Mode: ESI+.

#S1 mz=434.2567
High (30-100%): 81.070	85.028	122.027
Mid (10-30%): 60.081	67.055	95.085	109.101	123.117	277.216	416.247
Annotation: C21H40NO6S+; most likely C21H39NO6S as [M+H]+. No structure assigned. Confidence 0.88. Observed at 240 s.
Assigned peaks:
  m/z 416.247 C21H38NO5S+
  m/z 277.216 C18H29O2+
  m/z 123.117 C9H15+
  m/z 122.027 C3H8NO2S+
  m/z 109.101 C8H13+
  m/z 95.085 C7H11+
  m/z 85.028 C4H5O2+
  m/z 81.070 C6H9+
  m/z 67.055 C5H7+
  m/z 60.081 C3H10N+

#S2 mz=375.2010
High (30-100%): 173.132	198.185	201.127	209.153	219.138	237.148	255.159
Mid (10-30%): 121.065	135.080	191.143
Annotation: C18H31O8+; most likely C18H30O8 as [M+H]+. No structure assigned. Confidence 0.81. Observed at 243 s.
Assigned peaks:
  m/z 255.159 C14H23O4+
  m/z 237.148 C14H21O3+
  m/z 209.153 C13H21O2+
  m/z 201.127 C14H17O+
  m/z 191.143 C13H19O+
  m/z 173.132 C13H17+
  m/z 135.080 C9H11O+
  m/z 121.065 C8H9O+

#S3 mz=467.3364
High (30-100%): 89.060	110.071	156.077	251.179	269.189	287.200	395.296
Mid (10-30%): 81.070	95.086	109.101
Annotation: By mass alone: 109.101 C8H13+, 95.086 C7H11+, 89.060 C4H9O2+, 81.070 C6H9+. No formula scored well. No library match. Observed at 242 s.

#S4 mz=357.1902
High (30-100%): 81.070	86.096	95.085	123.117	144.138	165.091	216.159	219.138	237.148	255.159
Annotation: By mass alone: 144.138 C8H18NO+, 123.117 C9H15+, 95.085 C7H11+, 86.096 C5H12N+, 81.070 C6H9+. No formula scored well. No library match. Observed at 244 s.

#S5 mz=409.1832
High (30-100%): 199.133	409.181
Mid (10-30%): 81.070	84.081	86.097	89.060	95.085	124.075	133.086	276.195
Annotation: By mass alone: 95.085 C7H11+, 89.060 C4H9O2+, 86.097 C5H12N+, 84.081 C5H10N+, 81.070 C6H9+. No formula scored well. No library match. Observed at 242 s.

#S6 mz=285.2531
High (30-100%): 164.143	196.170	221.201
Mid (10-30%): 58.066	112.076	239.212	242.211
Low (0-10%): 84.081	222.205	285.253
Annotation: Mass differences fit C2H6O to 239.212. By mass alone: 112.076 C6H10NO+, 84.081 C5H10N+, 58.066 C3H8N+. Tentative formulas, best first: C16H33N2O2+ 0.34. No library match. Observed at 244 s.

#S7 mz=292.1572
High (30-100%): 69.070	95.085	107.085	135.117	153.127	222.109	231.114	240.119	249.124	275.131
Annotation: C13H26NO4S+; most likely C13H25NO4S as [M+H]+. No structure assigned. This scan alone may not settle the call. Confidence 0.89. Observed at 244 s.
Structure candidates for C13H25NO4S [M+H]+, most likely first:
  CCCCCCCC(CC(=O)O)SCC(N)C(=O)O (in silico): 0.13
  something else: 0.87
Assigned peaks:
  m/z 275.131 C13H23O4S+
  m/z 153.127 C10H17O+
  m/z 135.117 C10H15+
  m/z 107.085 C8H11+
  m/z 95.085 C7H11+
  m/z 69.070 C5H9+

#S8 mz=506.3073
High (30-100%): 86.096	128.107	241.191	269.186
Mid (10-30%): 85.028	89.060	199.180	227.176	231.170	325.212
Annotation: Tentative composition C23H44N3O9+. Confidence 0.73. Observed at 243 s.
Assigned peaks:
  m/z 325.212 C17H29N2O4+
  m/z 269.186 C14H25N2O3+
  m/z 241.191 C13H25N2O2+
  m/z 231.170 C11H23N2O3+
  m/z 227.176 C12H23N2O2+
  m/z 199.180 C11H23N2O+
  m/z 128.107 C7H14NO+
  m/z 89.060 C4H9O2+
  m/z 86.096 C5H12N+
  m/z 85.028 C4H5O2+

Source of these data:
Source: Homo sapiens
Mass spectrometer: Q Exactive
Study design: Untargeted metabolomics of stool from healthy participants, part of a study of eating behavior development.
Run details: material: stool; extract: ethanol-water (9:1); clinical group: healthy; method: C18 RP-UHPLC, Q Exactive, positive mode
Dataset: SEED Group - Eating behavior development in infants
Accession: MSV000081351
